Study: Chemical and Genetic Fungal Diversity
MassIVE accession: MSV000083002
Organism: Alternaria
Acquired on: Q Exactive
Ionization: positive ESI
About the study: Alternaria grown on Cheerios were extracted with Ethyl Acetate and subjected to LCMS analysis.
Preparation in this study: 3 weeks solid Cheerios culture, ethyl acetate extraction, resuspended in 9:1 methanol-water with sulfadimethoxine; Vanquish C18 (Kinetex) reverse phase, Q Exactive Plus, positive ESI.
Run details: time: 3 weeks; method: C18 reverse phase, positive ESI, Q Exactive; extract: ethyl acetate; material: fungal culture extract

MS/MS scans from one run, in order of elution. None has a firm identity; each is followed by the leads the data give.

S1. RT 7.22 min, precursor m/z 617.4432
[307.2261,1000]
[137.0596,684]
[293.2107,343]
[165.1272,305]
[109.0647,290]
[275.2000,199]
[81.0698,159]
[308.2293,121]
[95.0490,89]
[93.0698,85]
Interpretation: C37H61O7+; most likely C37H60O7 as [M+H]+. No structure assigned.
Assigned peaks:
  307.2261 = C19H31O3+
  293.2107 = C18H29O3+
  275.2000 = C18H27O2+
  165.1272 = C11H17O+
  137.0596 = C8H9O2+
  109.0647 = C7H9O+
  95.0490 = C6H7O+
  93.0698 = C7H9+
  81.0698 = C6H9+

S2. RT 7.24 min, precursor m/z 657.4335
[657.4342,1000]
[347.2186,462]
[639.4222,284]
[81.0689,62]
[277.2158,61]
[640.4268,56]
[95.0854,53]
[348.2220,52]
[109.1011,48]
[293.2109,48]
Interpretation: C37H62NaO8+; most likely C37H62O8 as [M+Na]+. No structure assigned.
Assigned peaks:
  657.4342 = C37H62NaO8+ (precursor)
  639.4222 = C37H60NaO7+ loss of H2O
  347.2186 = C19H32NaO4+
  293.2109 = C18H29O3+
  277.2158 = C18H29O2+
  109.1011 = C8H13+
  95.0854 = C7H11+
  81.0689 = C6H9+

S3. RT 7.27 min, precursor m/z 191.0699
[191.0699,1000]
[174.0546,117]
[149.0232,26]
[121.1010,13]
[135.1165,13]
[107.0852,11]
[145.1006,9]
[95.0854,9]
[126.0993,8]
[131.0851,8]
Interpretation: Likely calcium adduct ion: CaC5H15N2O3+.

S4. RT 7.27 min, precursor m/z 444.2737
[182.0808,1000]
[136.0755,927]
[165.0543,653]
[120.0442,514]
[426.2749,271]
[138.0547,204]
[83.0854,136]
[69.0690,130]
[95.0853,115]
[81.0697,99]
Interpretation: Tentative composition C26H38NO5+.
Assigned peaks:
  182.0808 = C9H12NO3+
  165.0543 = C9H9O3+
  138.0547 = C7H8NO2+
  136.0755 = C8H10NO+
  120.0442 = C7H6NO+
  95.0853 = C7H11+
  83.0854 = C6H11+
  81.0697 = C6H9+
  69.0690 = C5H9+

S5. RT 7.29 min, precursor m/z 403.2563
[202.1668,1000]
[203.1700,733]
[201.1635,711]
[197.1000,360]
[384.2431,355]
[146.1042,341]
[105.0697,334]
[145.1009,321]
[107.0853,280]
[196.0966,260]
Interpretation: Fragments with one fitting formula: 145.1009 C11H13+, 107.0853 C8H11+, 105.0697 C8H9+.

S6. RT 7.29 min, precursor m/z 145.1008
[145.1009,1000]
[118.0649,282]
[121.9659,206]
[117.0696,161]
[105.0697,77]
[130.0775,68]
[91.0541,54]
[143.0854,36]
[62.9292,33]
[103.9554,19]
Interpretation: The ion is C11H13+.

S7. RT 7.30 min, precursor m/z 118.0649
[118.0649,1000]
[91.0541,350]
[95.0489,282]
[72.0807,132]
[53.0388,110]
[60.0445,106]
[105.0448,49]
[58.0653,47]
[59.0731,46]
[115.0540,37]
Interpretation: The ion is C8H8N+.

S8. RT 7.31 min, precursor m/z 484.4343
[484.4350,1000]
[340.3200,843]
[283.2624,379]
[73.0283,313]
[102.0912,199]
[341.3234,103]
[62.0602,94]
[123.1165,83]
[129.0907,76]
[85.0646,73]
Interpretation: Tentative composition C29H58NO4+.
Assigned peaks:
  484.4350 = C29H58NO4+ (precursor)
  340.3200 = C21H42NO2+ loss of C8H16O2
  283.2624 = C18H35O2+
  129.0907 = C7H13O2+
  123.1165 = C9H15+
  102.0912 = C5H12NO+
  85.0646 = C5H9O+
  73.0283 = C3H5O2+
  62.0602 = C2H8NO+

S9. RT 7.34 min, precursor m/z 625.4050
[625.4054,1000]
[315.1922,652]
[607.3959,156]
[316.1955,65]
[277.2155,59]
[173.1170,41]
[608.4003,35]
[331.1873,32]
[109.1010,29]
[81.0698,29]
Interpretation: C36H58NaO7+; most likely C36H58O7 as [M+Na]+. No structure assigned.
Assigned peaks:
  625.4054 = C36H58NaO7+ (precursor)
  607.3959 = C36H56NaO6+ loss of H2O
  331.1873 = C18H28NaO4+
  315.1922 = C18H28NaO3+
  277.2155 = C18H29O2+
  173.1170 = C9H17O3+
  109.1010 = C8H13+
  81.0698 = C6H9+

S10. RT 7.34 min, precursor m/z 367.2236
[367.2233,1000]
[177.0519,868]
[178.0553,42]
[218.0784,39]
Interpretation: Tentative composition C22H32NaO3+. Likely class: Prenol lipids.
Chance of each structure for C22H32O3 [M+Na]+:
  19% Tricycloalternarene 4a, COC1CCC(=O)C2=C1OC1(C)CC=C(C(C)CCC=C(C)C)C1C2
  16% Tricycloalternarene 4b, COC1CCC2=C(CC3C(C(C)CCC=C(C)C)=CCC3(C)O2)C1=O
  65% something else
Assigned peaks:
  367.2233 = C22H32NaO3+ (precursor)
  177.0519 = C8H10NaO3+ loss of C14H22

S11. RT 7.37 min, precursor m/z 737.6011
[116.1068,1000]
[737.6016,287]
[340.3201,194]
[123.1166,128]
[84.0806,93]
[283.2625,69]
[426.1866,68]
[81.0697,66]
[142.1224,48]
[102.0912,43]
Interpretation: Fragments with one fitting formula: 123.1166 C9H15+, 116.1068 C6H14NO+, 84.0806 C5H10N+, 81.0697 C6H9+. Tentative formulas, best first: C43H81N2O7+ (score 0.28, explains 85%).

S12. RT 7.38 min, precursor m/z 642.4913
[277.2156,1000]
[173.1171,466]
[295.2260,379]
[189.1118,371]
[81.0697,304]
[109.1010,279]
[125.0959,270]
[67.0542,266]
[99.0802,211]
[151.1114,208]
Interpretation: C36H68NO8+; most likely C36H64O8 as [M+NH4]+. No structure assigned.
Assigned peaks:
  295.2260 = C18H31O3+
  277.2156 = C18H29O2+
  189.1118 = C9H17O4+
  173.1171 = C9H17O3+
  151.1114 = C10H15O+
  125.0959 = C8H13O+
  109.1010 = C8H13+
  99.0802 = C6H11O+
  81.0697 = C6H9+
  67.0542 = C5H7+

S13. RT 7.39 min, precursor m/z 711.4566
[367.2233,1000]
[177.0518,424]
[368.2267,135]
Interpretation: Tentative composition C44H64NaO6+. Likely class: Prenol lipids.
Assigned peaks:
  367.2233 = C22H32NaO3+
  177.0518 = C8H10NaO3+

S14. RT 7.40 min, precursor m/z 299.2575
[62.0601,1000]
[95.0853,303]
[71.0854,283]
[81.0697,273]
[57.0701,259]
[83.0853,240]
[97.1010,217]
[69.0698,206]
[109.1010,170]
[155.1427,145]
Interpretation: The ion is C18H35O3+. Likely class: Fatty Acyls.
Chance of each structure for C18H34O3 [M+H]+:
  12% 10-Oxooctadecanoic acid, CCCCCCCCC(=O)CCCCCCCCC(=O)O
  7% FA 18:1+1O, CCCCCCCCC1OC1CCCCCCCC(=O)O
  81% something else
Assigned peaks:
  155.1427 = C10H19O+ loss of C8H16O2
  109.1010 = C8H13+ loss of C10H22O3
  97.1010 = C7H13+
  95.0853 = C7H11+
  83.0853 = C6H11+
  81.0697 = C6H9+
  71.0854 = C5H11+
  69.0698 = C5H9+
  57.0701 = C4H9+

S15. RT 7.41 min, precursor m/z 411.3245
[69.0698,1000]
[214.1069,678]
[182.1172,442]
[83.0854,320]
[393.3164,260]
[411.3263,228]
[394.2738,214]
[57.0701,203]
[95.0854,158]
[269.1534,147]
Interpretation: The ion is C28H43O2+. A better scan would help confirm this.
Assigned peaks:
  411.3263 = C28H43O2+ (precursor)
  269.1534 = C18H21O2+ loss of C10H22
  95.0854 = C7H11+
  83.0854 = C6H11+
  69.0698 = C5H9+
  57.0701 = C4H9+
